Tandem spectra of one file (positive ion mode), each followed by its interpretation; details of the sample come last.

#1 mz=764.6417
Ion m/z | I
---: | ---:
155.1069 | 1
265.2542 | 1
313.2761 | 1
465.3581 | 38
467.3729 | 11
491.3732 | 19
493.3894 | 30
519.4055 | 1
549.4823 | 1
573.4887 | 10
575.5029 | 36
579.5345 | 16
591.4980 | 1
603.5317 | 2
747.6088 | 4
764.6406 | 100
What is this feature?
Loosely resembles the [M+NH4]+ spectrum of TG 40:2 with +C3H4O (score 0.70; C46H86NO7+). RT = 474 s

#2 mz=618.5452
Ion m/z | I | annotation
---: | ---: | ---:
203.1788 | 5 | C15H23+
240.2676 | 8 | C16H34N+
269.2270 | 5 | C20H29+
361.2745 | 100 | C23H37O3+
601.5184 | 17 | C39H69O4+
Identity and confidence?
Ion formula probably C39H72NO4+. RT = 473 s

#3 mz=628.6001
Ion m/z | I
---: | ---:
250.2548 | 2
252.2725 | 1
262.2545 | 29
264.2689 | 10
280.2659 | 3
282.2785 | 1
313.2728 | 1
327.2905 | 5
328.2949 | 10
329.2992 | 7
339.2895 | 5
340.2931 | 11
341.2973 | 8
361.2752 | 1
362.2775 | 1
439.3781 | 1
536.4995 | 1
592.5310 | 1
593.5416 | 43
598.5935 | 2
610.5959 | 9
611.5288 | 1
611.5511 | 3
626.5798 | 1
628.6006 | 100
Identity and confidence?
Ion formula C42H78NO2+; adduct and structure open. This scan alone may not settle the call. RT = 481 s

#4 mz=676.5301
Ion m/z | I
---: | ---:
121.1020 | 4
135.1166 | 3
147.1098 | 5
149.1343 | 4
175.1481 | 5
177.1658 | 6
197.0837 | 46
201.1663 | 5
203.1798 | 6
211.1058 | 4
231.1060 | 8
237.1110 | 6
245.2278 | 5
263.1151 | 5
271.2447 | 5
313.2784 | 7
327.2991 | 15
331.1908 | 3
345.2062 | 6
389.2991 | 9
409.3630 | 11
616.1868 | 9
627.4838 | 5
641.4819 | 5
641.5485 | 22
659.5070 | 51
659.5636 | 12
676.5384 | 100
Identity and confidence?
Neutral losses: NH3 to 659.5070. Low-mass fragments fit 149.1343 C11H17+, 121.1020 C9H13+. RT = 481 s

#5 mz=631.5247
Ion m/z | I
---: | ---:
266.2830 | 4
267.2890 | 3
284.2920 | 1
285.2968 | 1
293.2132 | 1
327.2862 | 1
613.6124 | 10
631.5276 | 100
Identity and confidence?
Ion formula C38H72NaO5+; adduct and structure open. This ion alone may not settle the call. RT = 485 s

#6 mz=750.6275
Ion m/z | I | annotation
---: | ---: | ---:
67.0568 | 1 | 
95.0837 | 1 | 
141.0923 | 1 | 
169.1142 | 1 | 
239.2291 | 1 | 
263.2409 | 2 | 
311.2546 | 1 | 
366.2506 | 1 | 
437.3643 | 2 | C27H49O4+
451.3437 | 11 | C27H47O5+
453.3045 | 1 | 
453.3575 | 20 | C27H49O5+
465.4064 | 2 | 
477.3574 | 37 | C29H49O5+
479.3739 | 12 | C29H51O5+
491.3708 | 1 | 
493.3877 | 1 | 
505.3885 | 3 | C31H53O5+
547.4742 | 8 | C35H63O4+
549.4825 | 4 | 
573.4797 | 4 | 
575.5018 | 32 | C37H67O4+
589.4897 | 2 | 
589.5359 | 1 | 
617.5086 | 1 | 
715.5955 | 1 | 
733.5941 | 6 | C45H81O7+
750.6245 | 100 | precursor
Which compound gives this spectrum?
Ion formula probably C45H84NO7+. RT = 472 s

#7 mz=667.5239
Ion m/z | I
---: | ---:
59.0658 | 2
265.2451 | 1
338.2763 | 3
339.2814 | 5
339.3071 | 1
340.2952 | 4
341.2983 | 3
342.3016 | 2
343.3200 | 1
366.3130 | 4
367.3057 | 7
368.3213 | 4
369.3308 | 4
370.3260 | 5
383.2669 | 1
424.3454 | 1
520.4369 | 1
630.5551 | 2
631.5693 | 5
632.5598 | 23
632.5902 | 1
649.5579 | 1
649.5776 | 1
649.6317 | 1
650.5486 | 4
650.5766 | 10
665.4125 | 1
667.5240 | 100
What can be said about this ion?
Ion formula C41H72NaO5+; adduct and structure open. This ion alone may not settle the call. RT = 481 s

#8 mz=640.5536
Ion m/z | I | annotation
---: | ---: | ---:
339.2898 | 7 | C21H39O3+
340.2949 | 10 | 
341.2687 | 4 | C20H37O4+
341.2983 | 8 | 
342.3087 | 3 | 
343.3121 | 2 | 
353.2698 | 3 | C21H37O4+
355.2862 | 11 | C21H39O4+
367.2850 | 31 | C22H39O4+
369.3011 | 22 | C22H41O4+
381.3002 | 29 | C23H41O4+
383.3153 | 8 | C23H43O4+
395.3197 | 7 | C24H43O4+
397.3323 | 3 | C24H45O4+
521.4549 | 4 | C33H61O4+
535.4719 | 40 | C34H63O4+
549.4875 | 7 | C35H65O4+
563.5020 | 8 | C36H67O4+
604.5381 | 4 | 
605.5425 | 76 | 
623.5352 | 3 | 
640.5530 | 100 | precursor
Which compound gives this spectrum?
Ion formula probably C38H74NO6+. RT = 485 s

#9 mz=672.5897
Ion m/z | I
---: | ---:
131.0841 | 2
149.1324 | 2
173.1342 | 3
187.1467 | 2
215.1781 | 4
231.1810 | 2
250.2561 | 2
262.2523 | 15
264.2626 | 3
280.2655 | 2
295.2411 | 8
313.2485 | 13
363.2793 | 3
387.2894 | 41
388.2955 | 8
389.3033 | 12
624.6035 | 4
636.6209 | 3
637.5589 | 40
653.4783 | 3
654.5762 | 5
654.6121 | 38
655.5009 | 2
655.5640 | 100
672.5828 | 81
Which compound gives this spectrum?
Ranked ion formulas (unconfirmed): C43H78NO4+ 0.82; C41H79NNaO4+ 0.17. Assuming C43H78NO4+: peaks explained: 655.5640 C43H75O4+, 637.5589 C43H73O3+, 389.3033 C25H41O3+, 387.2894 C25H39O3+, 295.2411 C22H31+, 262.2523 C18H32N+, 215.1781 C16H23+. Neutral losses: NH3 to 655.5640, H2O + NH3 to 637.5589. RT = 484 s

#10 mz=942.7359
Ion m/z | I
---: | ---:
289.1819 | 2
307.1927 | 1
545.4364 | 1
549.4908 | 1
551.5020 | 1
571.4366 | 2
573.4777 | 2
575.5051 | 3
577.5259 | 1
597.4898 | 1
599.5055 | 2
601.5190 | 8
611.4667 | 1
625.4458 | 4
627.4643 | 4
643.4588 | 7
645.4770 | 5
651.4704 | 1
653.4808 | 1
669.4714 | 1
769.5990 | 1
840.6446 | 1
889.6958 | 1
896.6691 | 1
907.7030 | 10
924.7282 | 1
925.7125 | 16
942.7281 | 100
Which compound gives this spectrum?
Neutral losses: NH3 to 925.7125, H2O + NH3 to 907.7030. RT = 477 s

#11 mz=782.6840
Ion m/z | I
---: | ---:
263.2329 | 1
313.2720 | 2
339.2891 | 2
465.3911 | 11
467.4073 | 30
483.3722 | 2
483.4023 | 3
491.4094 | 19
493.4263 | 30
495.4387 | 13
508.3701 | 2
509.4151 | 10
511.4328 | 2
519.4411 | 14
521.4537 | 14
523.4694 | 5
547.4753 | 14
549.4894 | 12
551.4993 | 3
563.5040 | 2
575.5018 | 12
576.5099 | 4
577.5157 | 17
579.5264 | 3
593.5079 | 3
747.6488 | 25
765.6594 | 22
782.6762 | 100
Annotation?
Neutral losses: NH3 to 765.6594, H2O + NH3 to 747.6488. RT = 492 s

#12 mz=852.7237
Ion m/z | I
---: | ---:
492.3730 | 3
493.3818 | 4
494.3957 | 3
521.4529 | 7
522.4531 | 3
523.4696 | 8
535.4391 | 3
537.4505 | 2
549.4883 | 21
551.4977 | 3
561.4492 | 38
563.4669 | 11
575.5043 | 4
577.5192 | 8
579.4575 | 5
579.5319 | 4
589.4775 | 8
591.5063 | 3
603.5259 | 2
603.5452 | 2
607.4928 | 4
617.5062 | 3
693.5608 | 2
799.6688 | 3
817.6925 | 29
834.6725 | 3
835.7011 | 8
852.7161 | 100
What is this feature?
Neutral losses: NH3 to 835.7011, H2O + NH3 to 817.6925. RT = 486 s

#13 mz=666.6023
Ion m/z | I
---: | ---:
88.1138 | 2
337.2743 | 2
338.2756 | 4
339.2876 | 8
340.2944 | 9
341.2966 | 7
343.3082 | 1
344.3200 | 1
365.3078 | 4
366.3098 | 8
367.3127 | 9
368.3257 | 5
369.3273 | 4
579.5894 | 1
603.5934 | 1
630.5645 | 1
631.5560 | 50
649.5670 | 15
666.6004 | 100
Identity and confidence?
Ion formula C41H80NO5+; adduct and structure open. RT = 479 s

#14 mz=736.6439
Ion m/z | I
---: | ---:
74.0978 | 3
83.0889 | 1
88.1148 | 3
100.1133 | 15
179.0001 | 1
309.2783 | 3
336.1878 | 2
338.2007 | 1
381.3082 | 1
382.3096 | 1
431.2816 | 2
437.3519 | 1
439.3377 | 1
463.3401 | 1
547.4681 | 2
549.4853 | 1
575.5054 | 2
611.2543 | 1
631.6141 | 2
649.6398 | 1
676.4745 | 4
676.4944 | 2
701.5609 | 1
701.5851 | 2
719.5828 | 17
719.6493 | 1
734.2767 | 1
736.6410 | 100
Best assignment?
Low-mass fragments fit 100.1133 C6H14N+, 74.0978 C4H12N+. RT = 499 s

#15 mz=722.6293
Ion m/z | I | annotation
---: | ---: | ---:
88.1137 | 19 | 
102.1295 | 5 | 
265.2531 | 3 | 
313.2758 | 2 | 
339.2870 | 6 | 
421.2985 | 3 | 
423.3129 | 39 | C25H43O5+
425.3232 | 10 | C25H45O5+
449.3273 | 24 | 
451.3569 | 2 | 
466.3792 | 2 | 
491.4103 | 4 | C31H55O4+
519.4449 | 2 | 
575.5052 | 100 | C37H67O4+
577.5228 | 11 | C37H69O4+
581.5361 | 4 | 
603.5361 | 77 | C39H71O4+
607.5641 | 14 | C39H75O4+
687.6011 | 2 | 
Annotation?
Ion C44H84NO6+, likely [M+NH4]+ of C44H80O6; structure open. RT = 476 s

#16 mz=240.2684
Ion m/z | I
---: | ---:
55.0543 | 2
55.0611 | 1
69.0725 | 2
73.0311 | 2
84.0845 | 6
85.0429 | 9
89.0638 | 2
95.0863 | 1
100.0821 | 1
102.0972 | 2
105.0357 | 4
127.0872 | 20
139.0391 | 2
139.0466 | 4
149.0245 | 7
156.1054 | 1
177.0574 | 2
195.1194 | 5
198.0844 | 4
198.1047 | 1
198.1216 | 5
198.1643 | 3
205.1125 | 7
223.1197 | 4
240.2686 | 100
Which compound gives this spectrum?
Low-mass fragments fit 55.0543 C4H7+. RT = 493 s

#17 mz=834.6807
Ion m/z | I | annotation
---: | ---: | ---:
223.1321 | 2 | C13H19O3+
361.2722 | 2 | C23H37O3+
474.3667 | 2 | 
493.3935 | 1 | 
517.3821 | 2 | 
519.4318 | 1 | 
520.4390 | 1 | 
533.3824 | 1 | 
535.3988 | 26 | C32H55O6+
543.4174 | 2 | 
545.4471 | 2 | 
547.4035 | 2 | C33H55O6+
549.4927 | 2 | C35H65O4+
561.4152 | 36 | C34H57O6+
563.4311 | 2 | C34H59O6+
573.4810 | 3 | 
575.5044 | 1 | 
577.5171 | 25 | C37H69O4+
599.4927 | 1 | 
603.5321 | 4 | C39H71O4+
693.6239 | 1 | 
747.6050 | 1 | 
781.6199 | 1 | 
799.6668 | 12 | 
817.6522 | 6 | C50H89O8+
817.6862 | 2 | 
834.6803 | 100 | precursor
What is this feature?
Ion formula probably C50H92NO8+. RT = 486 s

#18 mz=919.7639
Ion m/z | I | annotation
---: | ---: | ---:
289.1762 | 7 | C13H25N2O5+
307.1931 | 10 | C18H27O4+
505.3959 | 7 | 
506.3986 | 9 | 
532.4098 | 7 | 
574.4955 | 15 | 
575.5079 | 6 | C37H67O4+
576.4999 | 7 | C36H66NO4+
577.5203 | 32 | 
578.5241 | 62 | 
590.4827 | 6 | C36H64NO5+
601.4512 | 9 | 
602.4548 | 13 | 
612.4720 | 13 | 
619.4527 | 15 | C37H63O7+
620.4631 | 23 | 
627.4686 | 12 | 
628.4700 | 20 | 
629.4928 | 7 | 
630.4767 | 6 | 
645.4774 | 22 | 
646.4785 | 39 | 
746.6216 | 6 | 
814.6771 | 8 | 
868.6699 | 6 | 
868.7103 | 8 | 
884.7037 | 58 | 
902.7196 | 100 | 
What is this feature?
Ion formula probably C55H103N2O8+. This ion alone may not settle the call. RT = 487 s

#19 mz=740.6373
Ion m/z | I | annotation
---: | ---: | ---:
311.2576 | 12 | C19H35O3+
313.2744 | 13 | C19H37O3+
467.3714 | 12 | C28H51O5+
549.4873 | 100 | C35H65O4+
551.5029 | 3 | 
567.4988 | 5 | C35H67O5+
705.5971 | 3 | 
740.6363 | 44 | precursor
What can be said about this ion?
Ion C44H86NO7+, likely [M+NH4]+ of C44H82O7; structure open. Likely class: Glycerolipids. RT = 488 s.
Possible structures for C44H82O7 [M+NH4]+ (probability): CCCCCCCCCCCCCCCC(=O)OCC(COC(=O)CCCCCCCCCCCCCCC)OC(=O)CC(C)C(C)C(C)C=O, p=14% | something else, p=86%

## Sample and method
Source: Homo sapiens
This injection: dose: 1 uM; method: positive ion mode; material: white adipose tissue; time: 7 days
Study: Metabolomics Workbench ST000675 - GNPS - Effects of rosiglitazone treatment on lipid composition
